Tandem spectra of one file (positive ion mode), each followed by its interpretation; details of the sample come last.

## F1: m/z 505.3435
- 153.129,"100.0" = C10H17O+
- 171.139,"43.6" = C10H19O2+
- 135.117,"27.4" = C10H15+
- 154.134,"11.0"
- 111.078,"6.4"
- 172.143,"4.2"
- 93.072,"4.0"
Annotation: [M+H]+ of C26H48O9; probably Rha-C10-C10, CCCCCCCC(CC(=O)O)OC(=O)CC(CCCCCCC)OC1OC(C)C(O)C(O)C1O or a near isomer. Likely class: Fatty Acyls. (p = 0.79). Eluted at 5.1 min.
Candidates for C26H48O9 [M+H]+, with the chance of each: Rha-C10-C10, CCCCCCCC(CC(=O)O)OC(=O)CC(CCCCCCC)OC1OC(C)C(O)C(O)C1O, p=0.79; other, p=0.21

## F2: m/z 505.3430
- 153.129,"100.0" = C10H17O+
- 171.139,"49.4" = C10H19O2+
- 135.120,"25.7"
- 154.135,"12.3"
- 107.087,"8.7" = C8H11+
- 172.146,"8.7"
- 93.073,"7.9"
- 83.088,"5.5"
- 95.087,"5.1" = C7H11+
- 109.106,"5.0"
- 111.119,"4.8"
- 136.120,"4.8"
- 97.064,"4.4" = C6H9O+
Annotation: [M+H]+ of C26H48O9; probably Rha-C10-C10, CCCCCCCC(CC(=O)O)OC(=O)CC(CCCCCCC)OC1OC(C)C(O)C(O)C1O or a near isomer. Likely class: Fatty Acyls. (p = 0.79). Eluted at 5.1 min.
Candidates for C26H48O9 [M+H]+, with the chance of each: Rha-C10-C10, CCCCCCCC(CC(=O)O)OC(=O)CC(CCCCCCC)OC1OC(C)C(O)C(O)C1O, p=0.79; other, p=0.21

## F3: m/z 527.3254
- 527.319,"100.0" = C26H48NaO9+ (precursor)
- 357.188,"79.8"
- 211.131,"65.2"
- 381.258,"59.6" = C20H38NaO5+ (C6H10O4 lost)
- 382.264,"22.4"
- 358.194,"16.0"
- 212.140,"15.3"
- 187.056,"11.5"
- 169.048,"9.4"
- 383.281,"5.2" = C22H39O5+ (C4H9NaO4 lost)
- 323.166,"4.7"
- 242.153,"4.6"
- 287.119,"4.3"
- 270.186,"4.2"
- 183.100,"4.1"
- 193.128,"4.1"
- 203.001,"4.1"
- 266.154,"4.1"
Annotation: [M+Na]+ of C26H48O9; probably Rha-C10-C10, CCCCCCCC(CC(=O)O)OC(=O)CC(CCCCCCC)OC1OC(C)C(O)C(O)C1O or a near isomer. Likely class: Fatty Acyls. (p = 0.78). Eluted at 5.2 min.
Candidates for C26H48O9 [M+Na]+, with the chance of each: Rha-C10-C10, CCCCCCCC(CC(=O)O)OC(=O)CC(CCCCCCC)OC1OC(C)C(O)C(O)C1O, p=0.78; other, p=0.22

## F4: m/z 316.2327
- 316.229,"100.0" = C20H30NO2+ (precursor)
- 314.212,"45.2"
- 159.070,"27.3"
- 175.063,"14.8"
- 186.092,"10.2" = C12H12NO+ (C8H18O lost)
- 162.056,"9.3" = C9H8NO2+ (C11H22 lost)
- 172.075,"8.2" = C11H10NO+ (C9H20O lost)
- 188.076,"5.9"
- 158.063,"5.6"
- 173.082,"4.9"
- 176.071,"4.8" = C10H10NO2+ (C10H20 lost)
- 189.081,"3.3"
- 160.074,"2.9"
- 298.212,"2.7"
- 187.099,"2.6"
- 163.062,"2.5"
- 200.100,"2.3"
- 146.060,"2.1" = C9H8NO+ (C11H22O lost)
Annotation: Ion C20H30NO2+, likely [M+H]+ of C20H29NO2; structure open. Likely class: Quinolines and derivatives. (p = 0.96). Eluted at 5.1 min.
Candidates for C20H29NO2 [M+H]+, with the chance of each: 1-hydroxy-2-undecylquinolin-4-one, CCCCCCCCCCCc1cc(=O)c2ccccc2n1O, p=0.46; 3-hydroxy-2-undecyl-1H-quinolin-4-one, CCCCCCCCCCCc1[nH]c2ccccc2c(=O)c1O, p=0.06; 2-decyl-1-hydroxy-3-methylquinolin-4-one, CCCCCCCCCCc1c(C)c(=O)c2ccccc2n1O, p=0.04; other, p=0.44

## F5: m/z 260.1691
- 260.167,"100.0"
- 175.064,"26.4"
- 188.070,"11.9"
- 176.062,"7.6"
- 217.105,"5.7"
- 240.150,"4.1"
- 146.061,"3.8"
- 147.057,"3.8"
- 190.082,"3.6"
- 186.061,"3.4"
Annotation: Likely calcium adduct ion: CaC15H26N+. A better scan would help confirm this. (p = 0.70). Eluted at 5.3 min.

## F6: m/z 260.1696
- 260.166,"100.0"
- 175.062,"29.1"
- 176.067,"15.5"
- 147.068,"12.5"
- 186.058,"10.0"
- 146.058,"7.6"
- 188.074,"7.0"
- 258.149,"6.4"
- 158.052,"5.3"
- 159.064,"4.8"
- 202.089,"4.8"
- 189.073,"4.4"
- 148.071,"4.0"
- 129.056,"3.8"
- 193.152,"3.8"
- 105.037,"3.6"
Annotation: Likely calcium adduct ion: CaC15H26N+. A better scan would help confirm this. (p = 0.67). Eluted at 5.4 min.

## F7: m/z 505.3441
- 153.128,"100.0" = C10H17O+
- 171.138,"60.1" = C10H19O2+
- 135.119,"35.8" = C10H15+
- 154.130,"13.6"
- 172.140,"10.0"
- 111.118,"9.4" = C8H15+
- 97.064,"8.8" = C6H9O+
- 107.085,"6.8" = C8H11+
- 109.104,"6.6"
- 136.123,"6.1"
- 93.073,"4.9"
- 83.088,"4.1"
Annotation: [M+H]+ of C26H48O9; probably Rha-C10-C10, CCCCCCCC(CC(=O)O)OC(=O)CC(CCCCCCC)OC1OC(C)C(O)C(O)C1O or a near isomer. Likely class: Fatty Acyls. (p = 0.79). Eluted at 5.3 min.
Candidates for C26H48O9 [M+H]+, with the chance of each: Rha-C10-C10, CCCCCCCC(CC(=O)O)OC(=O)CC(CCCCCCC)OC1OC(C)C(O)C(O)C1O, p=0.79; other, p=0.21

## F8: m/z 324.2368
- 324.234,"100.0" = C22H30NO+ (precursor)
- 172.076,"66.9" = C11H10NO+ (C11H20 lost)
- 173.082,"48.5"
- 184.078,"44.7"
- 159.066,"40.6"
- 198.095,"29.5"
- 160.077,"24.7" = C10H10NO+ (C12H20 lost)
- 186.092,"17.1" = C12H12NO+ (C10H18 lost)
- 185.086,"13.8"
- 190.032,"10.4"
- 199.096,"10.2"
- 187.092,"9.1"
- 182.102,"9.0"
- 200.105,"8.7" = C13H14NO+ (C9H16 lost)
- 168.079,"8.4" = C12H10N+ (C10H20O lost)
- 183.064,"8.3"
- 225.112,"6.5"
- 158.061,"6.0" = C10H8NO+ (C12H22 lost)
Annotation: Tentative composition C22H30NO+. (p = 0.75). Eluted at 5.2 min.

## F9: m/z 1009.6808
- 171.139,"100.0" = C10H19O2+
- 153.128,"58.9" = C10H17O+
- 189.148,"29.1" = C10H21O3+
- 359.281,"17.4" = C20H39O5+
- 341.270,"15.3" = C20H37O4+
- 293.123,"11.2" = C12H21O8+
- 172.141,"9.1"
- 257.104,"8.4" = C12H17O6+
- 239.093,"7.9" = C12H15O5+
- 275.110,"7.2" = C12H19O7+
- 342.269,"6.9"
- 154.129,"5.8"
- 135.118,"5.6" = C10H15+
- 111.046,"5.2"
Annotation: Tentatively Rha-C10-C10, CCCCCCCC(CC(=O)O)OC(=O)CC(CCCCCCC)OC1OC(C)C(O)C(O)C1O or a related isomer (C26H48O9, [2M+H]+). Likely class: Fatty Acyls. This ion alone may not settle the call. (p = 0.61). Eluted at 5.3 min.

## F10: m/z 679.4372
- 199.170,"100.0" = C12H23O2+
- 181.160,"79.1" = C12H21O+
- 153.128,"77.4" = C10H17O+
- 171.139,"76.1" = C10H19O2+
- 163.148,"69.9" = C12H19+
- 135.117,"22.8" = C10H15+
- 239.093,"20.3" = C12H15O5+
- 293.125,"18.2" = C12H21O8+
- 275.117,"17.3"
- 182.163,"15.5"
- 111.044,"14.6" = C6H7O2+
- 200.176,"13.5"
- 171.066,"12.6" = C8H11O4+
- 164.151,"12.3"
- 257.101,"9.7" = C12H17O6+
- 125.097,"9.3" = C8H13O+
- 97.069,"9.2"
- 172.140,"9.0"
Annotation: Tentatively CCCCCCCCCC(CC(=O)O)OC(=O)CC(CCCCCCC)OC1OC(C)C(O)C(O)C1OC1OC(C)C(O)C(O)C1O or a related isomer (C34H62O13, [M+H]+). Likely class: Fatty Acyls. (p = 0.52). Eluted at 5.4 min.
Candidates for C34H62O13 [M+H]+, with the chance of each: CCCCCCCCCC(CC(=O)O)OC(=O)CC(CCCCCCC)OC1OC(C)C(O)C(O)C1OC1OC(C)C(O)C(O)C1O, p=0.16; CCCCCCCCCC(CC(=O)OC(CCCCCCC)CC(=O)O)OC1OC(C)C(O)C(O)C1OC1OC(C)C(O)C(O)C1O, p=0.14; CCCCCCCCCC(CC(=O)O)OC(=O)CC(CCCCCCC)OC1OC(C)C(O)C(OC2OC(C)C(O)C(O)C2O)C1O, p=0.04; other, p=0.66

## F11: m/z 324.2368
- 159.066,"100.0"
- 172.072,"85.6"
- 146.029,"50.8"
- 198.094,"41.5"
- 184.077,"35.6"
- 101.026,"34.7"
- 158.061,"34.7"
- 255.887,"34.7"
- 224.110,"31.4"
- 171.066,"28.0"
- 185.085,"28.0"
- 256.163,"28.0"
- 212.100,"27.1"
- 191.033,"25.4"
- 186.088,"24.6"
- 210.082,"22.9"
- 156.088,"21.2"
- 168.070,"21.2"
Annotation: Tentative composition C22H30NO+. A better scan would help confirm this. Eluted at 5.1 min.

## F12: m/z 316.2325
- 316.230,"100.0" = C20H30NO2+ (precursor)
- 159.070,"27.2"
- 314.212,"18.7"
- 175.063,"12.5"
- 162.054,"11.6" = C9H8NO2+ (C11H22 lost)
- 186.089,"11.2"
- 172.080,"5.9"
- 298.222,"4.4"
- 188.073,"4.2"
- 147.067,"4.1"
- 200.070,"4.0"
- 176.072,"3.3" = C10H10NO2+ (C10H20 lost)
- 202.095,"2.7"
- 187.091,"2.4"
- 160.075,"2.3"
- 189.077,"2.1"
- 146.063,"1.9"
- 158.063,"1.9"
Annotation: Tentative composition C20H30NO2+. (p = 0.77). Eluted at 5.2 min.

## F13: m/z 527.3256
- 211.133,"100.0" = C12H19O3+
- 357.193,"86.3" = C18H29O7+ (C8H19NaO2 lost)
- 381.260,"80.1" = C20H38NaO5+ (C6H10O4 lost)
- 382.271,"20.4"
- 169.047,"13.1" = C6H10NaO4+
- 286.180,"11.3"
- 212.138,"11.1"
- 358.191,"9.5"
- 154.135,"8.4"
- 219.138,"7.8" = C14H19O2+
- 165.092,"7.1" = C10H13O2+
- 213.141,"7.1"
- 129.092,"6.4" = C7H13O2+
- 185.020,"6.4"
- 298.207,"5.8"
- 498.518,"5.8"
- 159.056,"5.7"
- 396.165,"5.7"
Annotation: [M+Na]+ of C26H48O9; probably Rha-C10-C10, CCCCCCCC(CC(=O)O)OC(=O)CC(CCCCCCC)OC1OC(C)C(O)C(O)C1O or a near isomer. Likely class: Fatty Acyls. (p = 0.78). Eluted at 5.1 min.
Candidates for C26H48O9 [M+Na]+, with the chance of each: Rha-C10-C10, CCCCCCCC(CC(=O)O)OC(=O)CC(CCCCCCC)OC1OC(C)C(O)C(O)C1O, p=0.78; other, p=0.22

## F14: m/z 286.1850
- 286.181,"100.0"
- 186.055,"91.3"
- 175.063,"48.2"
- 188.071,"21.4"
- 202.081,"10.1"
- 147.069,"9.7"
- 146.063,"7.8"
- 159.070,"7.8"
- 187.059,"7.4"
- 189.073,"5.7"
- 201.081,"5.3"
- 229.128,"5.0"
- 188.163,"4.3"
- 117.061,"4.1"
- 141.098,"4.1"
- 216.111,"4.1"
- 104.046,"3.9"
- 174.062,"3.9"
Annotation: Likely calcium adduct ion: CaC15H29NNa+. (p = 0.79). Eluted at 5.3 min.

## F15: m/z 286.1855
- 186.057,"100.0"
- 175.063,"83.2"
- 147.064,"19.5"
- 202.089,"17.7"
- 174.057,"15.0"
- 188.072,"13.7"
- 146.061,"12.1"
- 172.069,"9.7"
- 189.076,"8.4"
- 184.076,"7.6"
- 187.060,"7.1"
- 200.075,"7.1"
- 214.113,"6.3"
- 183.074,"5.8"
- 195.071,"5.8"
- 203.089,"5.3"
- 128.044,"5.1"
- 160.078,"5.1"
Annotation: Likely calcium adduct ion: CaC15H29NNa+. (p = 0.79). Eluted at 5.3 min.

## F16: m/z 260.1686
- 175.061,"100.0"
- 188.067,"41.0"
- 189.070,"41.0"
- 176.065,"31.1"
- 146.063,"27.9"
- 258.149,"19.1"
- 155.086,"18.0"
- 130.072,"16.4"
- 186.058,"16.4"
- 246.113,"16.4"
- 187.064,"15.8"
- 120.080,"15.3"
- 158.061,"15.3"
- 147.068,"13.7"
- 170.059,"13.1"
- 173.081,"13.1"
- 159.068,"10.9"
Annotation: Likely calcium adduct ion: CaC15H26N+. A better scan would help confirm this. (p = 0.68). Eluted at 5.1 min.

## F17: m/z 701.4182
- 315.107,"100.0"
- 409.291,"74.4"
- 555.338,"29.3" = C26H51O12+ (C8H11NaO lost)
- 503.247,"27.3"
- 333.113,"22.4"
- 410.293,"22.4"
- 316.108,"17.8"
- 531.280,"12.6"
- 135.113,"10.3"
- 466.049,"10.3"
- 539.620,"10.1"
- 97.068,"9.8"
- 211.127,"9.8"
- 369.273,"9.8" = C23H38NaO2+
- 288.189,"8.9"
- 334.112,"8.6"
- 217.067,"8.3"
- 293.133,"8.3"
Annotation: Tentatively CCCCCCCCCC(CC(=O)O)OC(=O)CC(CCCCCCC)OC1OC(C)C(O)C(O)C1OC1OC(C)C(O)C(O)C1O or a related isomer (C34H62O13, [M+Na]+). Likely class: Fatty Acyls. A better scan would help confirm this. (p = 0.52). Eluted at 5.3 min.
Candidates for C34H62O13 [M+Na]+, with the chance of each: CCCCCCCCCC(CC(=O)O)OC(=O)CC(CCCCCCC)OC1OC(C)C(O)C(O)C1OC1OC(C)C(O)C(O)C1O, p=0.34; other, p=0.66

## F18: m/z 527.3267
- 381.261,"100.0" = C20H38NaO5+ (C6H10O4 lost)
- 357.188,"72.3"
- 211.129,"46.9" = C10H20NaO3+
- 358.194,"10.6"
- 382.264,"10.4"
- 169.046,"9.4" = C6H10NaO4+
- 359.201,"7.1" = C16H32NaO7+ (C10H16O2 lost)
- 212.137,"6.6"
- 158.999,"6.2"
- 183.102,"6.2" = C10H15O3+
- 383.280,"5.6"
- 187.056,"5.5"
- 415.228,"4.7"
- 385.192,"4.6"
- 507.293,"4.1"
Annotation: [M+Na]+ of C26H48O9; probably Rha-C10-C10, CCCCCCCC(CC(=O)O)OC(=O)CC(CCCCCCC)OC1OC(C)C(O)C(O)C1O or a near isomer. Likely class: Fatty Acyls. (p = 0.78). Eluted at 5.2 min.
Candidates for C26H48O9 [M+Na]+, with the chance of each: Rha-C10-C10, CCCCCCCC(CC(=O)O)OC(=O)CC(CCCCCCC)OC1OC(C)C(O)C(O)C1O, p=0.78; other, p=0.22

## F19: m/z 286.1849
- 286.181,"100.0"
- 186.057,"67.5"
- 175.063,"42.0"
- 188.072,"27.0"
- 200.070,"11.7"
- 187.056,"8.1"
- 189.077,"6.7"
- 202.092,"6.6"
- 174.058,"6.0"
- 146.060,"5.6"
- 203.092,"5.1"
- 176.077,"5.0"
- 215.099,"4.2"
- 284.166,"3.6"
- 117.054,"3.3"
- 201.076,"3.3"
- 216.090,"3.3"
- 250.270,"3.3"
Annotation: Likely calcium adduct ion: CaC15H29NNa+. (p = 0.79). Eluted at 5.2 min.

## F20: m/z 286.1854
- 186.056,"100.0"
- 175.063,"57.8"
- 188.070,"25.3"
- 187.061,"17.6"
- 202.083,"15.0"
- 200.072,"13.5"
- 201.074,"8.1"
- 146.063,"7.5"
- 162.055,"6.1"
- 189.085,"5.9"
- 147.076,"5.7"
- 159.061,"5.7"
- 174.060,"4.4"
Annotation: Likely calcium adduct ion: CaC15H29NNa+. (p = 0.79). Eluted at 5.1 min.

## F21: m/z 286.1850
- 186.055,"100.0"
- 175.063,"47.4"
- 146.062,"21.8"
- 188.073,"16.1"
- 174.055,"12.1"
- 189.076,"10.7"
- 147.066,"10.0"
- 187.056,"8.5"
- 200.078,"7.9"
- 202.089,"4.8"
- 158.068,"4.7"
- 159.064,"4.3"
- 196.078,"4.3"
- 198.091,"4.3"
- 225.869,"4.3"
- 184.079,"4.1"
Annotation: Likely calcium adduct ion: CaC15H29NNa+. (p = 0.79). Eluted at 5.4 min.

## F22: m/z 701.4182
- 701.409,"100.0" = C34H62NaO13+ (precursor)
- 315.106,"68.0"
- 409.296,"61.1"
- 555.352,"30.9"
- 503.248,"23.8"
- 410.295,"18.0"
- 531.283,"13.8"
- 316.111,"12.9"
- 556.352,"10.2"
- 239.164,"9.3"
- 657.101,"9.1"
- 169.047,"7.3" = C6H10NaO4+
- 211.138,"7.3"
- 444.091,"7.3"
- 391.161,"6.7"
- 324.071,"6.4"
- 519.192,"6.4"
- 297.151,"6.0"
Annotation: Tentatively CCCCCCCCCC(CC(=O)O)OC(=O)CC(CCCCCCC)OC1OC(C)C(O)C(O)C1OC1OC(C)C(O)C(O)C1O or a related isomer (C34H62O13, [M+Na]+). Likely class: Fatty Acyls. (p = 0.52). Eluted at 5.4 min.
Candidates for C34H62O13 [M+Na]+, with the chance of each: CCCCCCCCCC(CC(=O)O)OC(=O)CC(CCCCCCC)OC1OC(C)C(O)C(O)C1OC1OC(C)C(O)C(O)C1O, p=0.38; other, p=0.62

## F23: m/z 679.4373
- 199.171,"100.0" = C12H23O2+
- 171.138,"97.7" = C10H19O2+
- 181.160,"83.2" = C12H21O+
- 153.128,"80.9" = C10H17O+
- 163.150,"78.0" = C12H19+
- 239.094,"26.7"
- 135.119,"26.2" = C10H15+
- 129.057,"20.5"
- 293.121,"15.1"
- 275.112,"12.0" = C12H19O7+
- 147.064,"11.8" = C6H11O4+
- 171.067,"11.8"
- 200.171,"11.2"
- 97.059,"11.1"
- 153.055,"10.3" = C8H9O3+
- 182.162,"9.9"
- 85.030,"9.4" = C4H5O2+
- 189.149,"9.4" = C10H21O3+
Annotation: Tentatively CCCCCCCCCC(CC(=O)O)OC(=O)CC(CCCCCCC)OC1OC(C)C(O)C(O)C1OC1OC(C)C(O)C(O)C1O or a related isomer (C34H62O13, [M+H]+). Likely class: Fatty Acyls. (p = 0.52). Eluted at 5.4 min.
Candidates for C34H62O13 [M+H]+, with the chance of each: CCCCCCCCCC(CC(=O)O)OC(=O)CC(CCCCCCC)OC1OC(C)C(O)C(O)C1OC1OC(C)C(O)C(O)C1O, p=0.16; CCCCCCCCCC(CC(=O)OC(CCCCCCC)CC(=O)O)OC1OC(C)C(O)C(O)C1OC1OC(C)C(O)C(O)C1O, p=0.14; CCCCCCCCCC(CC(=O)O)OC(=O)CC(CCCCCCC)OC1OC(C)C(O)C(OC2OC(C)C(O)C(O)C2O)C1O, p=0.04; other, p=0.66

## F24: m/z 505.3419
- 153.128,"100.0" = C10H17O+
- 171.139,"59.6" = C10H19O2+
- 135.118,"33.7" = C10H15+
- 154.131,"12.1"
- 97.067,"10.4"
- 107.086,"6.0" = C8H11+
- 111.119,"4.9"
- 172.148,"4.9"
- 109.102,"4.3" = C8H13+
Annotation: [M+H]+ of C26H48O9; probably Rha-C10-C10, CCCCCCCC(CC(=O)O)OC(=O)CC(CCCCCCC)OC1OC(C)C(O)C(O)C1O or a near isomer. Likely class: Fatty Acyls. (p = 0.79). Eluted at 5.2 min.
Candidates for C26H48O9 [M+H]+, with the chance of each: Rha-C10-C10, CCCCCCCC(CC(=O)O)OC(=O)CC(CCCCCCC)OC1OC(C)C(O)C(O)C1O, p=0.79; other, p=0.21

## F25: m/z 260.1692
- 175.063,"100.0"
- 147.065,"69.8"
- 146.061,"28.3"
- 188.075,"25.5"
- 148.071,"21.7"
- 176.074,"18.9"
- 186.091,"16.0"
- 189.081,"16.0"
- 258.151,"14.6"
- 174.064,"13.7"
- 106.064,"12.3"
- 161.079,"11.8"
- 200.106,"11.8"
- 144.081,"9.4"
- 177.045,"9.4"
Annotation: Likely calcium adduct ion: CaC15H26N+. A better scan would help confirm this. (p = 0.67). Eluted at 5.2 min.

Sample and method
Species: Pseudomonas aeruginosa
Instrument: microTOF LC
Preparation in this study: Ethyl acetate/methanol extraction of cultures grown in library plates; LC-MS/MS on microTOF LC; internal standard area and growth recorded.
Strain: PA14
Genotype: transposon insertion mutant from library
Extract: ethyl acetate/methanol
Project: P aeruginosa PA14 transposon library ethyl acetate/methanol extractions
